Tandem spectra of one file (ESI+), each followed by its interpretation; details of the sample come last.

{"spectrum": "S1", "pepmass": 470.2014, "chargeState": "1+", "mass_to_charge": [109.065, 123.080, 229.123, 297.147, 301.143, 325.142, 329.138, 343.154, 353.137, 353.175, 361.165, 371.148, 371.187, 375.141, 389.157, 399.135, 399.187, 407.170, 417.146, 417.203, 435.161, 453.172], "intensity": [19, 17, 16, 16, 18, 21, 18, 29, 28, 16, 16, 42, 25, 16, 50, 25, 22, 24, 62, 33, 100, 27], "ann": ["C7H9O+", "C8H11O+", "C15H17O2+", "C19H21O3+ loss of C3H11NO7", "C18H21O4+ loss of C4H11NO6", "C20H21O4+ loss of C2H11NO6", "C19H21O5+ loss of C3H11NO5", "C20H23O5+ loss of C2H9NO5", "C21H21O5+ loss of CH11NO5", "", "C20H25O6+ loss of C2H7NO4", "C21H23O6+ loss of CH9NO4", "", "", "C21H25O7+ loss of CH7NO3", "", "C19H29NO8+•", "C21H27O8+ loss of CH5NO2", "", "", "", ""]}
Interpretation: Ion formula C22H32NO10+; adduct and structure open. Retention time: 5.3 min.

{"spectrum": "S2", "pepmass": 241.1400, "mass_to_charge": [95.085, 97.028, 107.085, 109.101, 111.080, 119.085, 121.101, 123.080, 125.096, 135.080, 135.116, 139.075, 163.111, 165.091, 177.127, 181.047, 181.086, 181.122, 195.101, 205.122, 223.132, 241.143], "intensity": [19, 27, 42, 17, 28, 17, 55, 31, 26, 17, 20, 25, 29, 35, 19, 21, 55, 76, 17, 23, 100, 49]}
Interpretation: No confident formula. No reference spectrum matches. Retention time: 4.9 min.

{"spectrum": "S3", "pepmass": 454.2062, "chargeState": "1+", "mass_to_charge": [220.133, 267.138, 309.147, 311.163, 313.142, 327.159, 337.143, 355.154, 355.191, 359.149, 373.126, 373.165, 383.147, 391.129, 391.181, 401.157, 401.199, 419.131, 419.172, 437.184, 447.345, 454.209], "intensity": [18, 21, 21, 17, 22, 36, 21, 50, 17, 20, 21, 52, 30, 22, 28, 72, 19, 24, 100, 51, 17, 46], "ann": ["C13H18NO2+", "", "C20H21O3+ loss of C2H11NO6", "C20H23O3+ loss of C2H9NO6", "C19H21O4+ loss of C3H11NO5", "C20H23O4+ loss of C2H9NO5", "C21H21O4+ loss of CH11NO5", "C21H23O5+ loss of CH9NO4", "", "C20H23O6+ loss of C2H9NO3", "C20H21O7+ loss of C2H11NO2", "C21H25O6+ loss of CH7NO3", "C22H23O6+ loss of H9NO3", "", "", "C22H25O7+ loss of 2 H2O + NH3", "", "", "", "", "", "C22H32NO9+ (precursor)"]}
Interpretation: Likely formula C22H28O9 ([M+NH4]+, ion C22H32NO9+). Likely class: Prenol lipids. Retention time: 5.2 min.

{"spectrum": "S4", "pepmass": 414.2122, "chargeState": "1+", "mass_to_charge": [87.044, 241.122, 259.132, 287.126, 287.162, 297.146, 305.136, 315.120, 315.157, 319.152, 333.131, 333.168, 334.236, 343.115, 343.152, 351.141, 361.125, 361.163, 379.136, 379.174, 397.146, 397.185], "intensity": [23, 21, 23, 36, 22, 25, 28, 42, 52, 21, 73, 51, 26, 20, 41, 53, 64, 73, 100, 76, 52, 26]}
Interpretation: Ion formula probably C20H32NO8+. Another ion of the same compound would help confirm this. Retention time: 5.1 min.

{"spectrum": "S5", "pepmass": 349.2100, "chargeState": "1+", "mass_to_charge": [147.091, 281.149, 285.148, 331.155, 349.212], "intensity": [29, 100, 2, 3, 81], "ann": ["C9H11N2+", "C14H21N2O4+ loss of C5H8", "", "", "C19H29N2O4+ (precursor)"]}
Interpretation: Ion formula probably C19H29N2O4+. Retention time: 5.3 min.

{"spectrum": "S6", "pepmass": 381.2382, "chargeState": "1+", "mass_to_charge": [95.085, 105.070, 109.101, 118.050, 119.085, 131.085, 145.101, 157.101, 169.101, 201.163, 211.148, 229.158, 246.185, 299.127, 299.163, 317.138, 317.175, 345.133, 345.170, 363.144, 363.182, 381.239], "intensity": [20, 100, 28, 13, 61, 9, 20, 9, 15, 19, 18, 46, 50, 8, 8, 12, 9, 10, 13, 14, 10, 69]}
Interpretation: By mass alone: 169.101 C13H13+, 157.101 C12H13+, 131.085 C10H11+, 119.085 C9H11+, 118.050 C4H8NO3+, 109.101 C8H13+, 105.070 C8H9+, 95.085 C7H11+. Ranked ion formulas (unconfirmed): C20H33N2O5+ (73% of fragment height). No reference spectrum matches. Retention time: 5.3 min.

{"spectrum": "S7", "pepmass": 227.1640, "chargeState": "1+", "mass_to_charge": [85.065, 93.070, 95.085, 99.044, 99.080, 107.085, 109.065, 109.101, 121.101, 123.080, 125.096, 127.111, 133.101, 135.080, 149.096, 149.132, 151.111, 153.091, 173.132, 191.142, 209.117, 209.153], "intensity": [18, 21, 17, 33, 24, 27, 15, 100, 27, 66, 48, 40, 31, 16, 16, 21, 78, 16, 26, 36, 14, 67], "ann": ["C5H9O+ loss of C8H14O2", "C7H9+ loss of C6H14O3", "C7H11+ loss of C6H12O3", "C5H7O2+ loss of C8H16O", "C6H11O+ loss of C7H12O2", "C8H11+ loss of C5H12O3", "C7H9O+ loss of C6H14O2", "C8H13+ loss of C5H10O3", "", "C8H11O+ loss of C5H12O2", "C8H13O+ loss of C5H10O2", "C8H15O+ loss of C5H8O2", "", "", "C10H13O+ loss of C3H10O2", "C11H17+ loss of C2H6O3", "C10H15O+ loss of C3H8O2", "C9H13O2+ loss of C4H10O", "C13H17+ loss of 3 H2O", "C13H19O+ loss of 2 H2O", "", "C13H21O2+ loss of H2O"]}
Interpretation: Likely formula C13H22O3 ([M+H]+, ion C13H23O3+). Retention time: 4.8 min.
Structure candidates for C13H22O3 [M+H]+, most likely first: 6,6-dimethyl-2,5,10-undecanetrione, CC(=O)CCCC(C)(C)C(=O)CCC(C)=O 0.19; other 0.81

{"spectrum": "S8", "pepmass": 159.0650, "chargeState": "1+", "mass_to_charge": [81.070, 85.064, 91.054, 95.085, 99.044, 99.080, 105.070, 113.059, 113.096, 114.055, 117.054, 117.069, 129.069, 131.085, 141.037, 141.091, 144.093, 159.065], "intensity": [2, 1, 3, 2, 7, 2, 1, 1, 1, 2, 17, 4, 1, 7, 1, 1, 2, 100], "ann": ["C6H9+ loss of CH2O4", "", "", "", "C5H7O2+ loss of C2H4O2", "", "", "C6H9O2+ loss of CH2O2", "", "", "C5H9O3+ loss of C2H2O", "", "", "", "", "", "", "C7H11O4+ (precursor)"]}
Interpretation: Likely formula C7H10O4 ([M+H]+, ion C7H11O4+). Retention time: 4.8 min.

{"spectrum": "S9", "pepmass": 236.1126, "chargeState": "1+", "mass_to_charge": [117.054, 159.065, 176.070, 176.106, 218.117], "intensity": [3, 100, 3, 12, 4], "ann": ["", "C7H11O4+ loss of C2H7NO2", "", "", ""]}
Interpretation: [M+NH4]+ of C9H14O6, probably triacetin, CC(=O)OCC(COC(C)=O)OC(C)=O. Retention time: 5.0 min.
Structure candidates for C9H14O6 [M+NH4]+, most likely first: triacetin, CC(=O)OCC(COC(C)=O)OC(C)=O 0.80; 1,1-diacetyloxypropan-2-yl acetate, CC(=O)OC(C)C(OC(C)=O)OC(C)=O 0.04; other 0.16

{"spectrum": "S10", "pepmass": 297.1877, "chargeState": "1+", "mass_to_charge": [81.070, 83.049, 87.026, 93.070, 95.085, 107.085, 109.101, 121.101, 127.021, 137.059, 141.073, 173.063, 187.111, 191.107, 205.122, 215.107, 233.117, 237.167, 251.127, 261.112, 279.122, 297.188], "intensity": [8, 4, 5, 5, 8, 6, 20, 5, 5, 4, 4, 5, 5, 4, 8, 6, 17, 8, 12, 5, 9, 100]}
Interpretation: Neutral losses: C2H4O2 to 237.167. By mass alone: 109.101 C8H13+, 107.085 C8H11+, 95.085 C7H11+, 93.070 C7H9+, 83.049 C5H7O+, 81.070 C6H9+. No confident formula. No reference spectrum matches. Retention time: 5.2 min.

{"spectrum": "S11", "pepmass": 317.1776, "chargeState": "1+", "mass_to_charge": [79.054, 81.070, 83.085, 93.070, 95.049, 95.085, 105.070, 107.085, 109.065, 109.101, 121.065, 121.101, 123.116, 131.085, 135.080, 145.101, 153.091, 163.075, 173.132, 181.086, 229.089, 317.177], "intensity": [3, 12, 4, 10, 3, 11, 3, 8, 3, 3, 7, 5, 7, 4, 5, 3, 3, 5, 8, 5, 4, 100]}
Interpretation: Ranked ion formulas (unconfirmed): C16H29O4S+ (100% of fragment height). If right, neutral C16H28O4S, [M+H]+. If C16H29O4S+: fragments: 229.089 C11H17O3S+, 181.086 C10H13O3+, 173.132 C13H17+, 163.075 C10H11O2+, 153.091 C9H13O2+, 135.080 C9H11O+, 131.085 C10H11+, 123.116 C9H15+, 121.065 C8H9O+, 109.101 C8H13+, 109.065 C7H9O+, 107.085 C8H11+, 105.070 C8H9+, 95.085 C7H11+, 95.049 C6H7O+, 93.070 C7H9+, 83.085 C6H11+, 81.070 C6H9+, 79.054 C6H7+. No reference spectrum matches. Retention time: 4.9 min.

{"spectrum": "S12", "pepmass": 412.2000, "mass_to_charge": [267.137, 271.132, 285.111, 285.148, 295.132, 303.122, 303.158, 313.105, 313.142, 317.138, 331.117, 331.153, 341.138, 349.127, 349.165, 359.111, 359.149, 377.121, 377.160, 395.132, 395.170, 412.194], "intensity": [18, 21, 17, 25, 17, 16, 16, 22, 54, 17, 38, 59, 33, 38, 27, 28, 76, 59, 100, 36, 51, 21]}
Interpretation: No confident formula. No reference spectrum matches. Retention time: 4.7 min.

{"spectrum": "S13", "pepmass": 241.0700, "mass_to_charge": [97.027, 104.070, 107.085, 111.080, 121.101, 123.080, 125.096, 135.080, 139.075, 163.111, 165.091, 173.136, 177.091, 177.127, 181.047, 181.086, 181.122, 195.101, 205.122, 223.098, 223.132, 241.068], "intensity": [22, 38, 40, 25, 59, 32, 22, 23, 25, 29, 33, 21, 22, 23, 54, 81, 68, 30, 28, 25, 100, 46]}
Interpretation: Ion formula probably C11H13O6+. This spectrum alone may not be enough to confirm it. Retention time: 4.9 min.

{"spectrum": "S14", "pepmass": 509.2856, "chargeState": "1+", "mass_to_charge": [88.039, 93.070, 94.065, 95.085, 96.081, 105.070, 107.085, 114.091, 119.085, 121.101, 131.085, 133.101, 150.127, 156.102, 161.096, 168.138, 178.122, 196.133, 429.272, 447.285, 465.295, 509.288], "intensity": [7, 4, 5, 4, 4, 5, 4, 9, 5, 3, 3, 6, 4, 3, 3, 4, 9, 6, 4, 17, 100, 23], "ann": ["C3H6NO2+", "C7H9+", "C6H8N+", "C7H11+", "C6H10N+", "C8H9+", "C8H11+", "C6H12NO+", "C9H11+", "", "", "", "", "", "", "C10H18NO+", "C11H16NO+", "C11H18NO2+", "", "C25H39N2O5+ loss of CH2O3", "C25H41N2O6+ loss of CO2", "C26H41N2O8+ (precursor)"]}
Interpretation: Ion formula probably C26H41N2O8+. Retention time: 5.2 min.

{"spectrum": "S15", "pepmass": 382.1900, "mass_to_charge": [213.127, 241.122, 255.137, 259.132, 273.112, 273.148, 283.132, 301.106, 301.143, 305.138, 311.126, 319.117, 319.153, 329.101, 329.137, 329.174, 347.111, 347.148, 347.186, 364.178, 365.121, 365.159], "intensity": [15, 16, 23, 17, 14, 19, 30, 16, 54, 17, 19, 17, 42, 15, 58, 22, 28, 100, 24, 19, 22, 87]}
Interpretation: Likely metal adduct ion. Retention time: 5.1 min.

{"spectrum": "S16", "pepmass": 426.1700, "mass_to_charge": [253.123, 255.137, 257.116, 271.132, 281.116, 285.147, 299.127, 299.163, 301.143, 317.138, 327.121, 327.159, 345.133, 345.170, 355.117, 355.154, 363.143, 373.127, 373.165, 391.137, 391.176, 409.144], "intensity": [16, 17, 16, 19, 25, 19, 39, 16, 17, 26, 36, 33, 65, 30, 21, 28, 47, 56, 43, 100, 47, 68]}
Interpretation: Neutral losses: NH3 to 409.144. No confident formula. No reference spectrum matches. Retention time: 4.7 min.

{"spectrum": "S17", "pepmass": 348.2166, "chargeState": "1+", "mass_to_charge": [95.085, 107.085, 124.112, 161.096, 200.143, 221.116, 249.112, 267.122, 272.200, 277.141, 285.131, 295.117, 295.153, 302.209, 304.190, 304.227, 313.127, 316.190, 330.136, 330.170, 330.206, 348.216], "intensity": [1, 2, 4, 1, 1, 2, 3, 3, 3, 1, 1, 3, 2, 2, 3, 2, 3, 28, 2, 2, 3, 100], "ann": ["C7H11+", "C8H11+", "C8H14N+", "C11H13O+ loss of C9H17NO3", "C14H18N+ loss of C6H12O4", "C13H17O3+ loss of C7H13NO", "C14H17O4+ loss of C6H13N", "", "C18H26NO+ loss of C2H4O3", "", "", "", "", "", "C18H26NO3+ loss of C2H4O", "C19H30NO2+ loss of CO2", "", "C19H26NO3+ loss of CH4O", "", "", "C20H28NO3+ loss of H2O", "C20H30NO4+ (precursor)"]}
Interpretation: Likely formula C20H29NO4 ([M+H]+, ion C20H30NO4+). Retention time: 4.7 min.

{"spectrum": "S18", "pepmass": 346.2373, "chargeState": "1+", "mass_to_charge": [100.075, 105.070, 123.080, 149.096, 171.117, 190.122, 191.107, 219.102, 230.153, 245.177, 247.133, 251.128, 265.107, 265.142, 275.127, 283.117, 293.101, 293.137, 311.111, 311.147, 329.121, 346.237], "intensity": [2, 3, 1, 2, 3, 5, 1, 2, 2, 11, 2, 2, 3, 2, 3, 3, 2, 4, 4, 4, 1, 100], "ann": ["C5H10NO+", "C8H9+", "C8H11O+", "C10H13O+ loss of C11H19NO2", "C13H15+ loss of C8H17NO3", "C12H16NO+ loss of C9H16O2", "C12H15O2+ loss of C9H17NO", "C13H15O3+ loss of C8H17N", "C15H20NO+ loss of C6H12O2", "C16H23NO+•", "C15H19O3+ loss of C6H13N", "", "", "", "", "", "", "", "", "", "", "C21H32NO3+ (precursor)"]}
Interpretation: Ion formula probably C21H32NO3+. This scan alone may not settle the call. Retention time: 4.8 min.

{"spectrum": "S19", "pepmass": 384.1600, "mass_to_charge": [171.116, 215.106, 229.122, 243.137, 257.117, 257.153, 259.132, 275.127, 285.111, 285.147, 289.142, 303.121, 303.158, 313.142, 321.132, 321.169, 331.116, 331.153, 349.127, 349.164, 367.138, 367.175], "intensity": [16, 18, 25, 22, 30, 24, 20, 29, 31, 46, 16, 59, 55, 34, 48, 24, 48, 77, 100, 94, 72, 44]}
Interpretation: Reads as calcium adduct ion (CaC13H32N2O6S+). Retention time: 5.1 min.

{"spectrum": "S20", "pepmass": 418.2600, "mass_to_charge": [107.085, 144.080, 146.096, 186.127, 187.135, 200.143, 212.143, 214.159, 215.167, 270.221, 298.215, 301.142, 319.153, 337.127, 337.164, 347.148, 358.237, 365.159, 383.132, 383.175, 400.249, 418.258], "intensity": [1, 6, 3, 1, 2, 13, 7, 16, 26, 4, 2, 1, 2, 1, 1, 1, 2, 2, 1, 2, 1, 100], "ann": ["", "C10H10N+", "C10H12N+", "C13H16N+", "", "C14H18N+", "C15H18N+", "C15H20N+", "C15H21N+•", "C19H28N+ loss of C5H8O5", "C20H28NO+ loss of C4H8O4", "C18H21O4+ loss of C6H15NO", "C18H23O5+ loss of C6H13N", "", "", "", "C22H32NO3+ loss of C2H4O2", "", "", "", "C24H34NO4+ loss of H2O", "C24H36NO5+ (precursor)"]}
Interpretation: Likely formula C24H35NO5 ([M+H]+, ion C24H36NO5+). Retention time: 5.1 min.

{"spectrum": "S21", "pepmass": 380.2430, "chargeState": "1+", "mass_to_charge": [91.054, 100.076, 101.060, 117.070, 119.085, 180.101, 234.149, 252.159, 256.155, 271.133, 299.127, 299.163, 317.138, 327.122, 327.159, 345.133, 345.170, 362.163, 362.236, 363.143, 363.182, 380.243], "intensity": [6, 14, 6, 8, 8, 6, 37, 49, 5, 5, 9, 7, 9, 8, 8, 18, 14, 9, 6, 21, 11, 100], "ann": ["C7H7+", "C5H10NO+", "C5H9O2+", "C9H9+", "C9H11+", "C10H14NO2+", "C14H20NO2+ loss of C7H14O3", "C14H22NO3+ loss of C7H12O2", "", "", "", "C19H23O3+ loss of C2H11NO2", "", "", "", "", "", "", "", "", "", "C21H34NO5+ (precursor)"]}
Interpretation: Likely formula C21H33NO5 ([M+H]+, ion C21H34NO5+). Retention time: 5.2 min.

{"spectrum": "S22", "pepmass": 384.2000, "mass_to_charge": [215.106, 229.122, 243.138, 257.117, 257.153, 259.132, 267.138, 275.127, 285.111, 285.148, 289.142, 303.122, 303.158, 313.143, 321.132, 321.169, 331.116, 331.153, 349.127, 349.165, 367.138, 367.175], "intensity": [17, 24, 18, 29, 25, 18, 17, 30, 32, 45, 19, 57, 55, 36, 52, 21, 47, 69, 100, 98, 65, 49], "ann": ["", "", "C16H19O2+ loss of C3H11NO5", "C16H17O3+ loss of C3H13NO4", "C17H21O2+ loss of C2H9NO5", "C16H19O3+ loss of C3H11NO4", "C18H19O2+ loss of CH11NO5", "C16H19O4+ loss of C3H11NO3", "C17H17O4+ loss of C2H13NO3", "C18H21O3+ loss of CH9NO4", "C17H21O4+ loss of C2H9NO3", "C17H19O5+ loss of C2H11NO2", "C18H23O4+ loss of CH7NO3", "C19H21O4+ loss of H9NO3", "C17H21O6+ loss of C2H9NO", "C18H25O5+ loss of CH5NO2", "", "C19H23O5+ loss of 2 H2O + NH3", "", "C19H25O6+ loss of H2O + NH3", "", "C19H27O7+ loss of NH3"]}
Interpretation: Likely formula C19H26O7 ([M+NH4]+, ion C19H30NO7+). Retention time: 5.1 min.
